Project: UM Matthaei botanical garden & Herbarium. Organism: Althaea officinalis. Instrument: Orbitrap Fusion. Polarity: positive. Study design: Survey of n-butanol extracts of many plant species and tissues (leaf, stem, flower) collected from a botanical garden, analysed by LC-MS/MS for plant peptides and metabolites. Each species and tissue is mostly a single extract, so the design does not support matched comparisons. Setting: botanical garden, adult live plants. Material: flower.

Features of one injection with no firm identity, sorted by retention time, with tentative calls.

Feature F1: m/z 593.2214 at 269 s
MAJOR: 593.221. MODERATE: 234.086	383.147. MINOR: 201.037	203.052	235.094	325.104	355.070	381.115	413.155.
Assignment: Tentatively Rourinoside, COc1cc(C(OC2OC(CO)C(O)C(O)C2O)C(CO)Oc2c(OC)cc(CCCO)cc2OC)ccc1O or a related isomer (C27H38O13, [M+Na]+). Likely class: Lignan glycosides.
Assigned peaks: 201.037 C6H10NaO6+; 203.052 C6H12NaO6+; 234.086 C11H15NaO4+•; 235.094 C11H16NaO4+; 325.104 C17H18NaO5+; 381.115 C16H22NaO9+; 383.147 C20H24NaO6+; 413.155 C21H26NaO7+; 593.221 precursor
Ranked candidates for C27H38O13 [M+Na]+: Rourinoside, COc1cc(C(OC2OC(CO)C(O)C(O)C2O)C(CO)Oc2c(OC)cc(CCCO)cc2OC)ccc1O: 0.42; none of these: 0.58

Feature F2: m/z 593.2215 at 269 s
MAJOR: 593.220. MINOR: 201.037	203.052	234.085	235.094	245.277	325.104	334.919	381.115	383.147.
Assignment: Tentatively Rourinoside, COc1cc(C(OC2OC(CO)C(O)C(O)C2O)C(CO)Oc2c(OC)cc(CCCO)cc2OC)ccc1O or a related isomer (C27H38O13, [M+Na]+). Likely class: Lignan glycosides.
Assigned peaks: 201.037 C6H10NaO6+; 203.052 C6H12NaO6+; 235.094 C11H16NaO4+; 325.104 C17H18NaO5+; 381.115 C16H22NaO9+; 383.147 C20H24NaO6+; 593.220 precursor
Ranked candidates for C27H38O13 [M+Na]+: Rourinoside, COc1cc(C(OC2OC(CO)C(O)C(O)C2O)C(CO)Oc2c(OC)cc(CCCO)cc2OC)ccc1O: 0.42; none of these: 0.58

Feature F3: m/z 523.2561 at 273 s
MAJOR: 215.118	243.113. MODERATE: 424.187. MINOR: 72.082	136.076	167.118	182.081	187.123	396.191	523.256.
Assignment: Ion C28H35N4O6+, likely [M+H]+ of C28H34N4O6; structure open. Likely class: Carboxylic acids and derivatives.
Assigned peaks: 72.082 C4H10N+; 136.076 C8H10NO+; 167.118 C9H15N2O+; 182.081 C9H12NO3+; 187.123 C12H15N2+; 215.118 C13H15N2O+; 243.113 C14H15N2O2+; 396.191 C22H26N3O4+; 424.187 C23H26N3O5+ (loss of C5H9NO); 523.256 precursor

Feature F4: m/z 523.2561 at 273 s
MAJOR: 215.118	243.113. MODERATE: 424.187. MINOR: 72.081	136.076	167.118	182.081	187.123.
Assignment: Ion C28H35N4O6+, likely [M+H]+ of C28H34N4O6; structure open. Likely class: Carboxylic acids and derivatives.
Assigned peaks: 72.081 C4H10N+; 136.076 C8H10NO+; 167.118 C9H15N2O+; 182.081 C9H12NO3+; 187.123 C12H15N2+; 215.118 C13H15N2O+; 243.113 C14H15N2O2+; 424.187 C23H26N3O5+ (loss of C5H9NO)

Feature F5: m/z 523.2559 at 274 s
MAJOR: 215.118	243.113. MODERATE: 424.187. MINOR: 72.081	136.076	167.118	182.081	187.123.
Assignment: Ion C28H35N4O6+, likely [M+H]+ of C28H34N4O6; structure open. Likely class: Carboxylic acids and derivatives.
Assigned peaks: 72.081 C4H10N+; 136.076 C8H10NO+; 167.118 C9H15N2O+; 182.081 C9H12NO3+; 187.123 C12H15N2+; 215.118 C13H15N2O+; 243.113 C14H15N2O2+; 424.187 C23H26N3O5+ (loss of C5H9NO)

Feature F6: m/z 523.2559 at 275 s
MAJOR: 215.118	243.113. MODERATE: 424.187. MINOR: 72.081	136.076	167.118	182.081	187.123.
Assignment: Ion C28H35N4O6+, likely [M+H]+ of C28H34N4O6; structure open. Likely class: Carboxylic acids and derivatives.
Assigned peaks: 72.081 C4H10N+; 136.076 C8H10NO+; 167.118 C9H15N2O+; 182.081 C9H12NO3+; 187.123 C12H15N2+; 215.118 C13H15N2O+; 243.113 C14H15N2O2+; 424.187 C23H26N3O5+ (loss of C5H9NO)

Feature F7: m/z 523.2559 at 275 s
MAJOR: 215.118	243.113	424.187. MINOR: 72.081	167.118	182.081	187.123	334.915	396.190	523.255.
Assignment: Ion C28H35N4O6+, likely [M+H]+ of C28H34N4O6; structure open. Likely class: Carboxylic acids and derivatives.
Assigned peaks: 72.081 C4H10N+; 167.118 C9H15N2O+; 182.081 C9H12NO3+; 187.123 C12H15N2+; 215.118 C13H15N2O+; 243.113 C14H15N2O2+; 396.190 C22H26N3O4+; 424.187 C23H26N3O5+ (loss of C5H9NO); 523.255 precursor

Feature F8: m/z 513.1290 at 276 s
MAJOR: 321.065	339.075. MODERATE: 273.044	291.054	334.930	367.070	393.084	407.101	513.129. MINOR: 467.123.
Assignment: Mass differences fit CH2O2 to 467.123, C6H10O4 to 367.070. Tentative formulas, best first: C19H31O12P2+ (82% of fragment height).

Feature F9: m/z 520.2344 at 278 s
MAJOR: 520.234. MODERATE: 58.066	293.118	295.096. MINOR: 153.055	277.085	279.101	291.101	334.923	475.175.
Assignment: Mass differences fit C2H7N to 475.175. Fragments with one fitting formula: 58.066 C3H8N+. Tentative formulas, best first: C30H34NO7+ (83% of fragment height).

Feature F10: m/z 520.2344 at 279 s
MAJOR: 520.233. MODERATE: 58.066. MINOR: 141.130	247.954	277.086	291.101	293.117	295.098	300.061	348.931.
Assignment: Fragments with one fitting formula: 58.066 C3H8N+. Tentative formulas, best first: C30H34NO7+ (59% of fragment height).

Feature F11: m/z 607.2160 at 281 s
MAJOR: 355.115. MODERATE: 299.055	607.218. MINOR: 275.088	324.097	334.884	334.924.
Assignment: Ion formula probably C31H36NaO11+. A better scan would help confirm this.
Assigned peaks: 275.088 C13H16NaO5+; 299.055 C16H11O6+; 324.097 C17H17NaO5+•; 355.115 C18H20NaO6+; 607.218 precursor

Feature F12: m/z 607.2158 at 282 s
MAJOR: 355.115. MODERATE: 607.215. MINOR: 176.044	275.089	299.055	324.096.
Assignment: Ion formula probably C31H36NaO11+. A better scan would help confirm this.
Assigned peaks: 275.089 C13H16NaO5+; 299.055 C16H11O6+; 324.096 C17H17NaO5+•; 355.115 C18H20NaO6+; 607.215 precursor

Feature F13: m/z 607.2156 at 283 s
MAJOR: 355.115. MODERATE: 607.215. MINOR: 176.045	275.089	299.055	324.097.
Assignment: Ion formula probably C31H36NaO11+. A better scan would help confirm this.
Assigned peaks: 275.089 C13H16NaO5+; 299.055 C16H11O6+; 324.097 C17H17NaO5+•; 355.115 C18H20NaO6+; 607.215 precursor

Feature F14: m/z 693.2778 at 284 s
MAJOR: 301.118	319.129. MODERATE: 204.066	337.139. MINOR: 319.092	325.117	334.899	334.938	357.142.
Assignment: Ion C35H41N4O11+, likely [M+H]+ of C35H40N4O11; structure open. Likely class: Tetrapyrroles and derivatives.
Assigned peaks: 204.066 C11H10NO3+; 301.118 C16H17N2O4+; 319.092 C15H15N2O6+; 319.129 C16H19N2O5+; 325.117 C18H17N2O4+; 337.139 C16H21N2O6+; 357.142 C14H21N4O7+
Ranked candidates for C35H40N4O11 [M+H]+: COC(=O)C1C(=O)c2c([nH]c(Cc3[nH]c(C=O)c(C)c3CCO)c2C)C1c1[nH]c(C=C2NC(=O)C(C(O)CO)=C2CO)c(C)c1CCC(=O)O (in silico): 0.11; none of these: 0.89

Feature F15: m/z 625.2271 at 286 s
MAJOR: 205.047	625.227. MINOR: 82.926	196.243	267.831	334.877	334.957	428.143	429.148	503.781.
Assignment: Ion formula probably C31H38NaO12+. A better scan would help confirm this.
Assigned peaks: 205.047 C9H10NaO4+; 428.143 C21H25NaO8+•; 625.227 precursor

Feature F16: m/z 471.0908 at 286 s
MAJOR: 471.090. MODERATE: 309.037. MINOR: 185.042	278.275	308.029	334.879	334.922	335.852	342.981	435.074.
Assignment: [M+Na]+ of C21H20O11; probably Kaempferol-3-O-glucoside, O=c1c(OC2OC(CO)C(O)C(O)C2O)c(-c2ccc(O)cc2)oc2cc(O)cc(O)c12 or a near isomer. Likely class: Flavonoids.
Assigned peaks: 185.042 C6H10NaO5+; 308.029 C15H9NaO6+•; 309.037 C15H10NaO6+; 471.090 precursor
Ranked candidates for C21H20O11 [M+Na]+: Kaempferol-3-O-glucoside, O=c1c(OC2OC(CO)C(O)C(O)C2O)c(-c2ccc(O)cc2)oc2cc(O)cc(O)c12: 0.80; kaempferol 3-O-glucofuranoside, O=c1c(OC2OC(C(O)CO)C(O)C2O)c(-c2ccc(O)cc2)oc2cc(O)cc(O)c12: 0.04; none of these: 0.16

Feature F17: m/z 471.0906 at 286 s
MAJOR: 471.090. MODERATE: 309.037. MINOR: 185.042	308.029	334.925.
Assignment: [M+Na]+ of C21H20O11; probably Kaempferol-3-O-glucoside, O=c1c(OC2OC(CO)C(O)C(O)C2O)c(-c2ccc(O)cc2)oc2cc(O)cc(O)c12 or a near isomer. Likely class: Flavonoids.
Assigned peaks: 185.042 C6H10NaO5+; 308.029 C15H9NaO6+•; 309.037 C15H10NaO6+; 471.090 precursor
Ranked candidates for C21H20O11 [M+Na]+: Kaempferol-3-O-glucoside, O=c1c(OC2OC(CO)C(O)C(O)C2O)c(-c2ccc(O)cc2)oc2cc(O)cc(O)c12: 0.81; kaempferol 3-O-glucofuranoside, O=c1c(OC2OC(C(O)CO)C(O)C2O)c(-c2ccc(O)cc2)oc2cc(O)cc(O)c12: 0.04; none of these: 0.15

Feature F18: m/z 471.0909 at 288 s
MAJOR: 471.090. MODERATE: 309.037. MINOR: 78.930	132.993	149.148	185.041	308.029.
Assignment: [M+Na]+ of C21H20O11; probably Kaempferol-3-O-glucoside, O=c1c(OC2OC(CO)C(O)C(O)C2O)c(-c2ccc(O)cc2)oc2cc(O)cc(O)c12 or a near isomer. Likely class: Flavonoids.
Assigned peaks: 185.041 C6H10NaO5+; 308.029 C15H9NaO6+•; 309.037 C15H10NaO6+; 471.090 precursor
Ranked candidates for C21H20O11 [M+Na]+: Kaempferol-3-O-glucoside, O=c1c(OC2OC(CO)C(O)C(O)C2O)c(-c2ccc(O)cc2)oc2cc(O)cc(O)c12: 0.81; kaempferol 3-O-glucofuranoside, O=c1c(OC2OC(C(O)CO)C(O)C2O)c(-c2ccc(O)cc2)oc2cc(O)cc(O)c12: 0.04; none of these: 0.15

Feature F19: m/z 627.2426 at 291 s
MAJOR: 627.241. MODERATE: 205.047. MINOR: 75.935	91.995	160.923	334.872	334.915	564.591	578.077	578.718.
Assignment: Ion formula probably C31H40NaO12+. A better scan would help confirm this.

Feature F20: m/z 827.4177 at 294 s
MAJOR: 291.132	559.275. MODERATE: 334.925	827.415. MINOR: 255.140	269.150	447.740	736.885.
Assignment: Ion formula probably C46H57N4O10+. The selected precursor is its M+2 isotope peak.

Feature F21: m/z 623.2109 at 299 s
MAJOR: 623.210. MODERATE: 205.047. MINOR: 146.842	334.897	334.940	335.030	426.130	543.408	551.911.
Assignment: Ion formula probably C31H36NaO12+.
Assigned peaks: 205.047 C9H10NaO4+; 623.210 precursor

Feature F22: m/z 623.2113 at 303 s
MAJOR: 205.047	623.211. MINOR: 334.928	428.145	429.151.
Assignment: Tentative formulas, best first: C28H40KO13+ (95% of fragment height).

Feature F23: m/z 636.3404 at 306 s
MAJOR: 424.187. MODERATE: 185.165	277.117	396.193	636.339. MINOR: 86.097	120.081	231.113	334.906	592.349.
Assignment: Ion C34H46N5O7+, likely [M+H]+ of C34H45N5O7; structure open. Likely class: Carboxylic acids and derivatives.
Assigned peaks: 86.097 C5H12N+; 120.081 C8H10N+; 185.165 C10H21N2O+; 231.113 C13H15N2O2+; 396.193 C22H26N3O4+; 424.187 C23H26N3O5+; 592.349 C33H46N5O5+ (loss of CO2); 636.339 precursor

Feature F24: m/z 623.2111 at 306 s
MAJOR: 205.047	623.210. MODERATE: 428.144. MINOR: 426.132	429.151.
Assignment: Ion formula probably C31H36NaO12+. Another ion of the same compound would help confirm this.
Assigned peaks: 205.047 C9H10NaO4+; 428.144 C21H25NaO8+•; 429.151 C21H26NaO8+; 623.210 precursor

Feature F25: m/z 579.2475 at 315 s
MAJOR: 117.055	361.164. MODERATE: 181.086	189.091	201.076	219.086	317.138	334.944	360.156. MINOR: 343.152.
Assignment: Ion formula probably C29H39O12+.
Assigned peaks: 117.055 C5H9O3+; 181.086 C10H13O3+; 189.091 C12H13O2+; 201.076 C9H13O5+; 219.086 C9H15O6+; 317.138 C18H21O5+; 360.156 C20H24O6+•; 361.164 C20H25O6+

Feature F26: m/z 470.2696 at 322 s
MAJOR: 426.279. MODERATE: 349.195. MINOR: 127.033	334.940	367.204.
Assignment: Mass differences fit CO2 to 426.279. Tentative formulas, best first: C31H36NO3+ (70% of fragment height). The first would be C31H35NO3 as [M+H]+. Assuming C31H36NO3+: peaks explained: 426.279 C30H36NO+, 367.204 C27H27O+, 349.195 C27H25+.

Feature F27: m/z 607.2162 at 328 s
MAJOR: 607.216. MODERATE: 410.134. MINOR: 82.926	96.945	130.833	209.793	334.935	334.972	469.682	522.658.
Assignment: Ion formula probably C28H38NaO13+. The selected precursor is its M+2 isotope peak.

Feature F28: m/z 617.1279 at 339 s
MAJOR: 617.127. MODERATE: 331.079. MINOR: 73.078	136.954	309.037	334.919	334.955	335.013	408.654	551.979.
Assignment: Tentatively Tiliroside, O=C(C=Cc1ccc(O)cc1)OCC1OC(Oc2c(-c3ccc(O)cc3)oc3cc(O)cc(O)c3c2=O)C(O)C(O)C1O or a related isomer (C30H26O13, [M+Na]+). Likely class: Flavonoids.
Assigned peaks: 309.037 C15H10NaO6+; 331.079 C15H16NaO7+; 617.127 precursor
Ranked candidates for C30H26O13 [M+Na]+: Tiliroside, O=C(C=Cc1ccc(O)cc1)OCC1OC(Oc2c(-c3ccc(O)cc3)oc3cc(O)cc(O)c3c2=O)C(O)C(O)C1O: 0.61; O=C(C=Cc1ccccc1)OCC1OC(Oc2c(-c3ccc(O)c(O)c3)oc3cc(O)cc(O)c3c2=O)C(O)C(O)C1O: 0.10; none of these: 0.29

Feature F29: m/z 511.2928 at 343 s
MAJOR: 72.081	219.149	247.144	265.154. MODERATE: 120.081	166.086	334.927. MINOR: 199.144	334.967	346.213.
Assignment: [M+H]+ of C28H38N4O5; probably Bilaid A, CC(C)C(NC(=O)C(N)Cc1ccccc1)C(=O)NC(C(=O)NC(Cc1ccccc1)C(=O)O)C(C)C or a near isomer.
Assigned peaks: 72.081 C4H10N+; 120.081 C8H10N+; 166.086 C9H12NO2+; 199.144 C10H19N2O2+; 219.149 C13H19N2O+; 247.144 C14H19N2O2+; 265.154 C14H21N2O3+; 346.213 C19H28N3O3+
Ranked candidates for C28H38N4O5 [M+H]+: Bilaid A, CC(C)C(NC(=O)C(N)Cc1ccccc1)C(=O)NC(C(=O)NC(Cc1ccccc1)C(=O)O)C(C)C: 0.71; none of these: 0.29

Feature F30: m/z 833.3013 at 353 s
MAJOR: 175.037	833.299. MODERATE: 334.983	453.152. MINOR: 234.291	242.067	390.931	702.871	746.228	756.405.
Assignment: Ion C42H50NaO16+, likely [M+Na]+ of C42H50O16; structure open. A better scan would help confirm this.
Assigned peaks: 175.037 C8H8NaO3+; 453.152 C23H26NaO8+; 833.299 precursor
Ranked candidates for C42H50O16 [M+Na]+: COc1cc(C(O)C(CO)Oc2c(OC)cc(C3OCC4C(c5cc(OC)c(OC(CO)C(O)c6ccc(O)c(OC)c6)c(OC)c5)OCC34)cc2OC)ccc1O: 0.16; COc1cc(C(O)C(CO)Oc2ccc(C(O)C(CO)Oc3c(OC)cc(C4OCC5C(c6cc(OC)c(O)c(OC)c6)OCC45)cc3OC)cc2OC)ccc1O: 0.04; COc1cc(C(O)C(CO)Oc2c(OC)cc(C(O)C(CO)Oc3c(OC)cc(C4Oc5c(OC)cc(C=CCO)cc5C4CO)cc3OC)cc2OC)ccc1O: 0.03; COc1cc(C(O)C(CO)Oc2c(OC)cc(C3OCC4C(c5cc(OC)c(OC(CO)C(O)c6cccc(O)c6OC)c(OC)c5)OCC34)cc2OC)ccc1O: 0.03; none of these: 0.74

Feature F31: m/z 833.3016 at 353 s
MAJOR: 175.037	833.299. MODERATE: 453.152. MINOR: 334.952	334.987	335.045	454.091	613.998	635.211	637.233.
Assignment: Ion C42H50NaO16+, likely [M+Na]+ of C42H50O16; structure open.
Assigned peaks: 175.037 C8H8NaO3+; 334.987 C8H8NaO13+; 335.045 C8H15O14+; 453.152 C23H26NaO8+; 833.299 precursor
Ranked candidates for C42H50O16 [M+Na]+: COc1cc(C(O)C(CO)Oc2c(OC)cc(C3OCC4C(c5cc(OC)c(OC(CO)C(O)c6ccc(O)c(OC)c6)c(OC)c5)OCC34)cc2OC)ccc1O: 0.22; COc1cc(C(O)C(CO)Oc2ccc(C(O)C(CO)Oc3c(OC)cc(C4OCC5C(c6cc(OC)c(O)c(OC)c6)OCC45)cc3OC)cc2OC)ccc1O: 0.06; COc1cc(C(O)C(CO)Oc2c(OC)cc(C(O)C(CO)Oc3c(OC)cc(C4Oc5c(OC)cc(C=CCO)cc5C4CO)cc3OC)cc2OC)ccc1O: 0.05; COc1cc(C(O)C(CO)Oc2c(OC)cc(C3OCC4C(c5cc(OC)c(OC(CO)C(O)c6cccc(O)c6OC)c(OC)c5)OCC34)cc2OC)ccc1O: 0.04; none of these: 0.63

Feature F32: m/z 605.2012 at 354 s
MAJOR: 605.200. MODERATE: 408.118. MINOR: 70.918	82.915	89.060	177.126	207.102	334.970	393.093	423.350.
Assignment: Ion C31H34NaO11+, likely [M+Na]+ of C31H34O11; structure open. A better scan would help confirm this.
Assigned peaks: 89.060 C4H9O2+; 207.102 C12H15O3+; 393.093 C20H18NaO7+; 408.118 C21H21NaO7+•; 605.200 precursor

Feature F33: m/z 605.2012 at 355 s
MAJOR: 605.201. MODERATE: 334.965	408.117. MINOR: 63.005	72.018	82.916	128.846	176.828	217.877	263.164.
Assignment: Ion C31H34NaO11+, likely [M+Na]+ of C31H34O11; structure open. A better scan would help confirm this.
Assigned peaks: 263.164 C16H23O3+; 408.117 C21H21NaO7+•; 605.201 precursor

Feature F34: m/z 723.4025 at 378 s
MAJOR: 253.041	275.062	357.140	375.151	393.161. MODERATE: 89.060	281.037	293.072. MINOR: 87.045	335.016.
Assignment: Fragments with one fitting formula: 89.060 C4H9O2+, 87.045 C4H7O2+. Often a marker: 89.060 (polyethylene glycol unit); isomers are possible.
